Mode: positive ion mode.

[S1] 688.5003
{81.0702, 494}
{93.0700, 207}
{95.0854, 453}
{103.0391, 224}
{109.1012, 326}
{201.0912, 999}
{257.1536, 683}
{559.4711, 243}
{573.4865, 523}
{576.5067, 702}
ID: C38H72O8P+; most likely C38H71O8P as [M+H]+. No structure assigned. The selected precursor is its M+1 isotope peak. Observed at 325 s.

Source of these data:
Source: Cucumis melo
Instrument: Q Exactive
Material: root
Treatment: Pseudomonas 1606 and 3610 together
Data set: bacterized plants
Keywords: Bacterized plants
Repository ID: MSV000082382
